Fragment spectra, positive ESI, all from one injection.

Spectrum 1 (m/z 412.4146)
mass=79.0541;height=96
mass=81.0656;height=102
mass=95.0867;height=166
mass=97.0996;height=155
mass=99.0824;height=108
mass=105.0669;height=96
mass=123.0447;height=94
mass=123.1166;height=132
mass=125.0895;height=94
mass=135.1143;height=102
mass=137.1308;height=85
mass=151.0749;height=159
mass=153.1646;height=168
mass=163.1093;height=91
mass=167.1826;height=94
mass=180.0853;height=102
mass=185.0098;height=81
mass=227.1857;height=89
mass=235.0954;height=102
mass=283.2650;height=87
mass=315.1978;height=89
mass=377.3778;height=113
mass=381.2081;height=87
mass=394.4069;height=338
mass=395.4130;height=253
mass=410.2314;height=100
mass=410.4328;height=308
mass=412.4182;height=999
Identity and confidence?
Losses from the precursor: H2O + NH3 to 377.3778. Small ions: 123.1166 C9H15+, 79.0541 C6H7+. Observed at 9.5 min.

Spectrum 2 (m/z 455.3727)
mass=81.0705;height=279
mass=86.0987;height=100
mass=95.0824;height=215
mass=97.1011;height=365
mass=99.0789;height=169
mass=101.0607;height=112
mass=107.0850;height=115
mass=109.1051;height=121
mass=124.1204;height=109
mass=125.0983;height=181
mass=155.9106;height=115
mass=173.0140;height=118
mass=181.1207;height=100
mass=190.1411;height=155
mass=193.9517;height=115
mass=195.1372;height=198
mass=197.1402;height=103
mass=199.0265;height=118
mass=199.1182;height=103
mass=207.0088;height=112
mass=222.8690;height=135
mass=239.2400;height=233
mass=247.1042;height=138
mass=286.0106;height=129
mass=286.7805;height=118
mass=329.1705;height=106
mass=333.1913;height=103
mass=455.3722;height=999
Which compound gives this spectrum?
Ion formula probably C27H51O5+. This ion alone may not settle the call. Much of the strong signal is not assigned to this ion. Observed at 7.5 min.

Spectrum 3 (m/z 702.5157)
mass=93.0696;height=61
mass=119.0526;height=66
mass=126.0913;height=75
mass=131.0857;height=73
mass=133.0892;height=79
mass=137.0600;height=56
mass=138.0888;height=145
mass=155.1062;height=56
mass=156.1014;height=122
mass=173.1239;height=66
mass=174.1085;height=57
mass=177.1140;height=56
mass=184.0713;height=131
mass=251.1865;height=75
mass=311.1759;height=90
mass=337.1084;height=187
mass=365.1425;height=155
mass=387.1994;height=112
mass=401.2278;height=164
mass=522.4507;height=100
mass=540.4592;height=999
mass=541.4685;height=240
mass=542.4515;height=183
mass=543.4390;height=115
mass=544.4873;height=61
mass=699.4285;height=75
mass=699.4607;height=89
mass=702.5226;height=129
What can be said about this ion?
Ion formula probably C38H72NO10+. Observed at 7.6 min.

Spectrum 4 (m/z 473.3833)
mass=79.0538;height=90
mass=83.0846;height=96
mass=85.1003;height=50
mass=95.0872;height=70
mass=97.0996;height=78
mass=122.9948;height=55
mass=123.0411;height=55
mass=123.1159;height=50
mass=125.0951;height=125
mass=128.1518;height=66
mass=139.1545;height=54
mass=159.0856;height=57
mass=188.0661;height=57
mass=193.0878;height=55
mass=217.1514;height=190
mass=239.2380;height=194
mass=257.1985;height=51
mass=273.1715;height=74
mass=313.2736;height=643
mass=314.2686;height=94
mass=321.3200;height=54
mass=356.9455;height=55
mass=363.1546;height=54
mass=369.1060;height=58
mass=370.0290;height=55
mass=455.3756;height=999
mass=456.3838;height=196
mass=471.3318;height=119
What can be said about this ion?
Composition C27H53O6+; not identified further. This scan alone may not settle the call. Observed at 7.5 min.

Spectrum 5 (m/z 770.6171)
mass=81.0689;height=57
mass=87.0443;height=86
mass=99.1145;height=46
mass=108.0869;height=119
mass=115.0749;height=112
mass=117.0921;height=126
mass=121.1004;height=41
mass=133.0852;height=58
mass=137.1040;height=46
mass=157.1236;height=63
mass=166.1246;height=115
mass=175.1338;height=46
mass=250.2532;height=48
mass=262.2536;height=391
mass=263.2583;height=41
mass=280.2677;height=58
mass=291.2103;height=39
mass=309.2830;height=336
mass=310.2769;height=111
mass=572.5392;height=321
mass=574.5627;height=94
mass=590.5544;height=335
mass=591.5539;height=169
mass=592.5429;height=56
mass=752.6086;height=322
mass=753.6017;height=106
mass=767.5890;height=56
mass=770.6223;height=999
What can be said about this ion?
Small ions: 115.0749 C6H11O2+, 87.0443 C4H7O2+. Observed at 9.5 min.

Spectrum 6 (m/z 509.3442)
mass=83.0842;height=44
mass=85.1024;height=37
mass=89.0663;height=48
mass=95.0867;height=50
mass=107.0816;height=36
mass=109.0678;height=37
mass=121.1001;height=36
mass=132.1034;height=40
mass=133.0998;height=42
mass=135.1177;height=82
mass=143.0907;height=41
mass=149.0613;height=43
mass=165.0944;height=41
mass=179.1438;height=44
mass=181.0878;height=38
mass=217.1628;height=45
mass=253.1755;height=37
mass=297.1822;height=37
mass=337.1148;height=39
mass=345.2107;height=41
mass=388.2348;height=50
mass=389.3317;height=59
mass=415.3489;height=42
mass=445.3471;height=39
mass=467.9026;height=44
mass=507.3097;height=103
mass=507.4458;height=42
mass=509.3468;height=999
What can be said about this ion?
Composition C27H50NaO7+; not identified further. This ion alone may not settle the call. Observed at 7.3 min.

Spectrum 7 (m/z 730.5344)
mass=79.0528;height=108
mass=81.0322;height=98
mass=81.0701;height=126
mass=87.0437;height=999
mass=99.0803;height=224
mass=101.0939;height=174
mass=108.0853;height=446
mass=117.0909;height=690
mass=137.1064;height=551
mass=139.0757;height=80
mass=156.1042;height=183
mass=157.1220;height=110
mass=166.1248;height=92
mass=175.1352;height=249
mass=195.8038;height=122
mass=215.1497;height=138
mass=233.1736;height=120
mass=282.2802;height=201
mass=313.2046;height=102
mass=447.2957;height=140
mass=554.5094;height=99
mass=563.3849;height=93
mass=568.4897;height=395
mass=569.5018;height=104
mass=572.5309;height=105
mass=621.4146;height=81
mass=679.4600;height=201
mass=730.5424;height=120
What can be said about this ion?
Small ions: 157.1220 C9H17O2+, 117.0909 C6H13O2+, 99.0803 C6H11O+, 87.0437 C4H7O2+, 81.0701 C6H9+. Observed at 8.3 min.

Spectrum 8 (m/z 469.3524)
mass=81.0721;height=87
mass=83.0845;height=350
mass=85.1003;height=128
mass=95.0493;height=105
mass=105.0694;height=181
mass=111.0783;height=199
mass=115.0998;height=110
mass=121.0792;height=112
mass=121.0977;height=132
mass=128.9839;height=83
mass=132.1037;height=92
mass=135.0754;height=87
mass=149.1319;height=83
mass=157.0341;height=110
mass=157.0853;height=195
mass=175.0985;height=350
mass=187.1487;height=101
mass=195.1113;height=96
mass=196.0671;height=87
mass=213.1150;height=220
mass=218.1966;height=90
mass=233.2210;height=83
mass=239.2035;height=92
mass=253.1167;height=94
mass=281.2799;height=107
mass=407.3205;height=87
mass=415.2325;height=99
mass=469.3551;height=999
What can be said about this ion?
Small ions: 157.0853 C8H13O3+, 149.1319 C11H17+, 105.0694 C8H9+, 95.0493 C6H7O+. Observed at 7.3 min.

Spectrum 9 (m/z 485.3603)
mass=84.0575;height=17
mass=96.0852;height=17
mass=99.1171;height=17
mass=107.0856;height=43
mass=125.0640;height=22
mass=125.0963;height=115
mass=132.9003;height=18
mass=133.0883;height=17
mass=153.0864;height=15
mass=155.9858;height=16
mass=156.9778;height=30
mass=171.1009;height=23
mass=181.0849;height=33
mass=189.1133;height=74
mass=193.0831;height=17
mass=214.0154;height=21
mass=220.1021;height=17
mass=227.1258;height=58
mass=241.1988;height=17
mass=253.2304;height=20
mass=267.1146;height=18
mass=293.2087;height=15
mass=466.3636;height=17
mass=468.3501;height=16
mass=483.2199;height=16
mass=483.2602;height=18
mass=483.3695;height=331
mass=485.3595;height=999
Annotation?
Ion formula probably C29H50NaO4+. This ion alone may not settle the call. Observed at 7.5 min.

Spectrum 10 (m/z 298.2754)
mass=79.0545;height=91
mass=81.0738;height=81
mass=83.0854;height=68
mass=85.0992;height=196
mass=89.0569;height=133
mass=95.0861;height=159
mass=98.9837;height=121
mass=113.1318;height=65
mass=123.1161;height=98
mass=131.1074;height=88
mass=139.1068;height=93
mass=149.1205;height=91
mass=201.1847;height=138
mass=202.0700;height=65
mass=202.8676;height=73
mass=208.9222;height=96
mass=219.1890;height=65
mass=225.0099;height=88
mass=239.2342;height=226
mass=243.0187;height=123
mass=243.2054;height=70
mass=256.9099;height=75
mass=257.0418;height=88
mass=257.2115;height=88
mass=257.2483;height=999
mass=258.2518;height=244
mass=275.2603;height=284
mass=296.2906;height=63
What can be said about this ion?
Small ions: 83.0854 C6H11+, 79.0545 C6H7+. Observed at 7.3 min.

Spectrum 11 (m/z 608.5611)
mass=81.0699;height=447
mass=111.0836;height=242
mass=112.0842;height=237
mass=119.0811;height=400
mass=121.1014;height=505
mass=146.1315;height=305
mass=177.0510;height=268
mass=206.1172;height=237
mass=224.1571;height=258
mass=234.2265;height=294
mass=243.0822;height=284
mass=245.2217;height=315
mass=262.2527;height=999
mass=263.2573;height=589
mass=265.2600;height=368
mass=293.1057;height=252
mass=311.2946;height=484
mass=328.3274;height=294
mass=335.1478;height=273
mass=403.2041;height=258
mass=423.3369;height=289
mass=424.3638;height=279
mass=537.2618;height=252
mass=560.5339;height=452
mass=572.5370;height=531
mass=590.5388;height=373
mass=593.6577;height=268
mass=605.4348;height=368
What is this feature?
Ion formula probably C38H74NO4+. Much of the strong signal is not assigned to this ion. Observed at 8.6 min.

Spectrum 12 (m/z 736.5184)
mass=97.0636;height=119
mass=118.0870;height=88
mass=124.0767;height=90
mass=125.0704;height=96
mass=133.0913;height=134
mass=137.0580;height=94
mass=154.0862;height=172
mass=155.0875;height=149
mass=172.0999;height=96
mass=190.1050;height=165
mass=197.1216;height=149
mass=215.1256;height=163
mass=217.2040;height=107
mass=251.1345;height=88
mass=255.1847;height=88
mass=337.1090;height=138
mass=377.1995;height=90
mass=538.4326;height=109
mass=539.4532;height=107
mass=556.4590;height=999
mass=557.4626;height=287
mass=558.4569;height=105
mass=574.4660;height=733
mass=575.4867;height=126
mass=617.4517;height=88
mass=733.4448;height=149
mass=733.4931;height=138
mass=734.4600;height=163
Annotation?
Losses from the precursor: C6H10O5 to 574.4660. Small ions: 154.0862 C8H12NO2+, 125.0704 C6H9N2O+. Observed at 7.1 min.

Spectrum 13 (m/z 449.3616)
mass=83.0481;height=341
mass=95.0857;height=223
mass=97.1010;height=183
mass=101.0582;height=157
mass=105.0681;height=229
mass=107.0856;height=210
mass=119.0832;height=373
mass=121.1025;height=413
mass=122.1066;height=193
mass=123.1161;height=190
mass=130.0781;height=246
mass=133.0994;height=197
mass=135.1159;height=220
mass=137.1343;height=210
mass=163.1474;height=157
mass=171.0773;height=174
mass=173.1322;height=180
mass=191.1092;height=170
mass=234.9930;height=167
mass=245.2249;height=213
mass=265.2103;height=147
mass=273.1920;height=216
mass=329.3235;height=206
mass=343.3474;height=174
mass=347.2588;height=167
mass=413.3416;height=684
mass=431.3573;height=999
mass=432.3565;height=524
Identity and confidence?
Ion formula probably C28H49O4+. This scan alone may not settle the call. Observed at 7.1 min.

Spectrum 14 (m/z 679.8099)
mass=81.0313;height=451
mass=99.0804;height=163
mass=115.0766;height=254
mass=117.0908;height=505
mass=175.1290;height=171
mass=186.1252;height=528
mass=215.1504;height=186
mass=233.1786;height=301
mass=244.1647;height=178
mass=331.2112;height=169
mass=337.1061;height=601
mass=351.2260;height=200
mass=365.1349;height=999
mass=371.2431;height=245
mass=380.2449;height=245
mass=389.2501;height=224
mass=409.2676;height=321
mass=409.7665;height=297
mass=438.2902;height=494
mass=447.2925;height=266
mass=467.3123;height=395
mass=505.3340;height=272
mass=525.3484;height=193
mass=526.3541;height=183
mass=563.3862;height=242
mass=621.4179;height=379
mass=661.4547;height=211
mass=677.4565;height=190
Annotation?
Small ions: 117.0908 C6H13O2+, 99.0804 C6H11O+. Observed at 8.6 min.

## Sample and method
Organism or sample type: Homo sapiens
Mass spectrometer: maXis
Material: stool
Recent antibiotic use: <6 months
Extract: ethanol extraction
Title: CMI - UVA Fecal Metabolomics 10.11.2018
Keywords: CMI, GNPS, Fecal, Metabolomics
Accession: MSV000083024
